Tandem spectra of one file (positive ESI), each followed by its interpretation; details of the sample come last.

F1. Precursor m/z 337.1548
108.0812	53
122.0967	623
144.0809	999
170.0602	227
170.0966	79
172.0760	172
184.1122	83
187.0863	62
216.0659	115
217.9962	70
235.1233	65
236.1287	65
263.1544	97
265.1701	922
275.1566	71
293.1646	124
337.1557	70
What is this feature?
Ion C20H21N2O3+, likely [M+H]+ of C20H20N2O3; structure open. Retention 4.2 min.
Peak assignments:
- 108.0812 C7H10N+
- 122.0967 C8H12N+
- 144.0809 C10H10N+
- 170.0602 C11H8NO+
- 170.0966 C12H12N+
- 172.0760 C11H10NO+
- 184.1122 C13H14N+
- 187.0863 C11H11N2O+
- 216.0659 C12H10NO3+
- 235.1233 C16H15N2+
- 263.1544 C18H19N2+ (loss of C2H2O3)
- 265.1701 C18H21N2+ (loss of C2O3)
- 293.1646 C19H21N2O+ (loss of CO2)
- 337.1557 precursor

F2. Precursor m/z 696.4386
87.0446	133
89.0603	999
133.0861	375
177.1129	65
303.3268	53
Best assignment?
[M+NH4]+ of C30H62O16, probably HO-PEG15-OH, OCCOCCOCCOCCOCCOCCOCCOCCOCCOCCOCCOCCOCCOCCOCCO. Class: Organooxygen compounds. Retention 4.2 min.
Candidates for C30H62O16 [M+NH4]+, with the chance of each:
- HO-PEG15-OH, OCCOCCOCCOCCOCCOCCOCCOCCOCCOCCOCCOCCOCCOCCOCCO (0.89)
- other (0.11)
Peak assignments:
- 87.0446 C4H7O2+
- 89.0603 C4H9O2+
- 133.0861 C6H13O3+
- 177.1129 C8H17O4+

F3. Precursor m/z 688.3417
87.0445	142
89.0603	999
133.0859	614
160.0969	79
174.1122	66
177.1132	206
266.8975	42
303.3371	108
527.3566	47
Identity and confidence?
Fragments with one fitting formula: 160.0969 C7H14NO3+, 133.0859 C6H13O3+, 89.0603 C4H9O2+, 87.0445 C4H7O2+. Commonly read as 133.0859 (polyethylene glycol unit), 89.0603 (polyethylene glycol unit), though other structures fit. Retention 4.2 min.

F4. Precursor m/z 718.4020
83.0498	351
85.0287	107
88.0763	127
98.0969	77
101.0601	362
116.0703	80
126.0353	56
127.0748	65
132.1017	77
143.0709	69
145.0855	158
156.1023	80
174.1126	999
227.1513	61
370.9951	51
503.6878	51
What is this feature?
[M+H]+ of C35H59NO14; a weak lead is COC1C(O)CC(=O)OC(C)C(O)C=CC=CC(O)C(C)CC(CC=O)C1OC1OC(C)C(OC2CC(C)(O)C(O)C(C)O2)C(N(C)C)C1O or something close to it. Class: Organooxygen compounds. Retention 4.3 min.
Candidates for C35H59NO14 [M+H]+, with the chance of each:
- COC1C(O)CC(=O)OC(C)C(O)C=CC=CC(O)C(C)CC(CC=O)C1OC1OC(C)C(OC2CC(C)(O)C(O)C(C)O2)C(N(C)C)C1O (0.35)
- other (0.65)
Peak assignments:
- 83.0498 C5H7O+
- 85.0287 C4H5O2+
- 88.0763 C4H10NO+
- 98.0969 C6H12N+
- 101.0601 C5H9O2+
- 116.0703 C5H10NO2+
- 127.0748 C7H11O2+
- 132.1017 C6H14NO2+
- 143.0709 C7H11O3+
- 145.0855 C7H13O3+
- 156.1023 C8H14NO2+
- 174.1126 C8H16NO3+

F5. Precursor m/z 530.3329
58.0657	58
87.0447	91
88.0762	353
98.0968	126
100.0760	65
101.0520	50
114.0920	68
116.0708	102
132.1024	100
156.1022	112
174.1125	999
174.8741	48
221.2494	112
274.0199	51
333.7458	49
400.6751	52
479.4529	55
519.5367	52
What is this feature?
Ion formula probably C27H48NO9+. Class: Organooxygen compounds. Retention 4.3 min.
Peak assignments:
- 58.0657 C3H8N+
- 87.0447 C4H7O2+
- 88.0762 C4H10NO+
- 98.0968 C6H12N+
- 100.0760 C5H10NO+
- 114.0920 C6H12NO+
- 116.0708 C5H10NO2+
- 132.1024 C6H14NO2+
- 156.1022 C8H14NO2+
- 174.1125 C8H16NO3+

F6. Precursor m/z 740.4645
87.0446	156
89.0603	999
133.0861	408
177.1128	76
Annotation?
[M+NH4]+ of C32H66O17, probably HO-PEG16-OH, OCCOCCOCCOCCOCCOCCOCCOCCOCCOCCOCCOCCOCCOCCOCCOCCO. Class: Organooxygen compounds. Retention 4.3 min.
Candidates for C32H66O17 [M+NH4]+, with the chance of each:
- HO-PEG16-OH, OCCOCCOCCOCCOCCOCCOCCOCCOCCOCCOCCOCCOCCOCCOCCOCCO (0.83)
- other (0.17)
Peak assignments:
- 87.0446 C4H7O2+
- 89.0603 C4H9O2+
- 133.0861 C6H13O3+
- 177.1128 C8H17O4+

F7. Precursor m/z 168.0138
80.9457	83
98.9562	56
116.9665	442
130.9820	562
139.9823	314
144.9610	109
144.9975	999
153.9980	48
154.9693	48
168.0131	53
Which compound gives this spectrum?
Likely inorganic or metal-containing ion. Retention 4.4 min.

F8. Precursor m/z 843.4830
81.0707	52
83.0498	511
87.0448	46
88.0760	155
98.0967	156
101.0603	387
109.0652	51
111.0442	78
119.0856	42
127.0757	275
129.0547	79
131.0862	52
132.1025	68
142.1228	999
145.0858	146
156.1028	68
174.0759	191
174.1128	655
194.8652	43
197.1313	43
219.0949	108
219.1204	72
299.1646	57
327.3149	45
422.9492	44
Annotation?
Ion formula probably C42H71N2O15+. Retention 4.4 min.
Peak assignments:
- 81.0707 C6H9+
- 83.0498 C5H7O+
- 87.0448 C4H7O2+
- 88.0760 C4H10NO+
- 98.0967 C6H12N+
- 101.0603 C5H9O2+
- 109.0652 C7H9O+
- 111.0442 C6H7O2+
- 119.0856 C9H11+
- 127.0757 C7H11O2+
- 129.0547 C6H9O3+
- 131.0862 C10H11+
- 132.1025 C6H14NO2+
- 142.1228 C8H16NO+
- 145.0858 C7H13O3+
- 156.1028 C8H14NO2+
- 174.0759 C7H12NO4+
- 174.1128 C8H16NO3+
- 299.1646 C19H23O3+

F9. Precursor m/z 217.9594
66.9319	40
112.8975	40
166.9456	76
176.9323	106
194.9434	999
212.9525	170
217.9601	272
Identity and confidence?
Likely inorganic or metal-containing ion. Retention 4.4 min.

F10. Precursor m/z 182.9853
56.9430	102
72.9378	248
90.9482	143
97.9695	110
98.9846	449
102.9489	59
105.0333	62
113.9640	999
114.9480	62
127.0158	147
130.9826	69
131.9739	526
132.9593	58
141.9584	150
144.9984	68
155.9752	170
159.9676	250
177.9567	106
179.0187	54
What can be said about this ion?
Likely inorganic or metal-containing ion. Retention 4.4 min.

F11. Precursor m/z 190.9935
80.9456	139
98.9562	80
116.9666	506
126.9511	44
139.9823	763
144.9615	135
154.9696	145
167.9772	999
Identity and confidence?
Likely inorganic or metal-containing ion. Retention 4.4 min.

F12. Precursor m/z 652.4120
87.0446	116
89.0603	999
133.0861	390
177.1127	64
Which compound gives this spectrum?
[M+NH4]+ of C28H58O15, probably HO-PEG14-OH, OCCOCCOCCOCCOCCOCCOCCOCCOCCOCCOCCOCCOCCOCCO. Class: Organooxygen compounds. Retention 4.4 min.
Candidates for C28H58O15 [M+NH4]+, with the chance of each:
- HO-PEG14-OH, OCCOCCOCCOCCOCCOCCOCCOCCOCCOCCOCCOCCOCCOCCO (0.84)
- other (0.16)
Peak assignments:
- 87.0446 C4H7O2+
- 89.0603 C4H9O2+
- 133.0861 C6H13O3+
- 177.1127 C8H17O4+

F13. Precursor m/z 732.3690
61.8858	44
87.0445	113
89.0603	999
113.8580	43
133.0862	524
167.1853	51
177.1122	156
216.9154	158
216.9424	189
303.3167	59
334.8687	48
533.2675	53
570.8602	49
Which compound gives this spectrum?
Tentatively O=S(=O)(O)OCCOCCOCCOCCOCCOCCOCCOCCOCCOCCOCCOCCOCCOCCO (C28H58O18S, [M+NH4]+). Retention 4.4 min.
Candidates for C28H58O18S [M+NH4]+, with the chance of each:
- O=S(=O)(O)OCCOCCOCCOCCOCCOCCOCCOCCOCCOCCOCCOCCOCCOCCO (0.64)
- other (0.36)
Peak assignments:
- 87.0445 C4H7O2+
- 89.0603 C4H9O2+
- 133.0862 C6H13O3+
- 177.1122 C8H17O4+

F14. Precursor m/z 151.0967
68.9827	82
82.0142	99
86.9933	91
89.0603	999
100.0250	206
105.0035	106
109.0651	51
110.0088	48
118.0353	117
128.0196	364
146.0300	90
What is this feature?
[M+H]+ of C6H14O4, probably Triethylene glycol, OCCOCCOCCO. Class: Organooxygen compounds. Retention 4.4 min.
Candidates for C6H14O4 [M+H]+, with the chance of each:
- Triethylene glycol, OCCOCCOCCO (0.79)
- other (0.21)
Peak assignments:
- 89.0603 C4H9O2+ (loss of C2H6O2)

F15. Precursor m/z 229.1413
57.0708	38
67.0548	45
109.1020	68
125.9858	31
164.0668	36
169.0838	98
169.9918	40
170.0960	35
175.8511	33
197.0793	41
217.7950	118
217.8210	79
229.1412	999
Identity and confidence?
Composition C10H22NaO4+; not identified further. Another ion of the same compound would help confirm this. Retention 4.5 min.

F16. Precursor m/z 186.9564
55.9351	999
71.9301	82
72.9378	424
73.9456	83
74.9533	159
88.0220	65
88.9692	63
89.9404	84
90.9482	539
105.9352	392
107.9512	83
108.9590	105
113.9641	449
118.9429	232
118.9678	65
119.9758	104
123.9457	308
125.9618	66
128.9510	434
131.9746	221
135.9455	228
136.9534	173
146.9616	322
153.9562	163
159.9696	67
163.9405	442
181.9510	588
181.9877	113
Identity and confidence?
Likely inorganic or metal-containing ion. Retention 4.5 min.

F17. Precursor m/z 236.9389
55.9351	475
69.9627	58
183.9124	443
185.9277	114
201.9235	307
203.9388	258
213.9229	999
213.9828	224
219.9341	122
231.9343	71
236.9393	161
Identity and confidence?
Likely inorganic or metal-containing ion. Retention 4.5 min.

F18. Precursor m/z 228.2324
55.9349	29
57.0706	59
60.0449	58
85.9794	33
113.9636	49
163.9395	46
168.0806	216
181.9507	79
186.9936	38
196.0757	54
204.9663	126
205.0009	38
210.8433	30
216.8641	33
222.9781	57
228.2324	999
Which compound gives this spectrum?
Ion formula probably C14H30NO+. Retention 4.5 min.

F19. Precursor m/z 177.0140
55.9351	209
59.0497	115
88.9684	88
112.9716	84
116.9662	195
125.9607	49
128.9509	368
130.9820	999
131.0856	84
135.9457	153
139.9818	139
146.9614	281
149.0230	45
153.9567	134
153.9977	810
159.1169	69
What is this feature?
Likely inorganic or metal-containing ion. Retention 4.5 min.

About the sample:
Acquired on: Q Exactive HF
Preparation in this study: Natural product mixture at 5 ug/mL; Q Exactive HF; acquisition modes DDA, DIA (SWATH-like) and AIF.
Method: data-dependent acquisition (DDA), Q Exactive HF
Run type: standard
Material: mixture of natural product standards
Dose: 5 ug/mL
Dataset: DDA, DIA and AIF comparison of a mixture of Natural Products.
Keywords: DDA MS/MS, DIA, AIF, Natural Products
MassIVE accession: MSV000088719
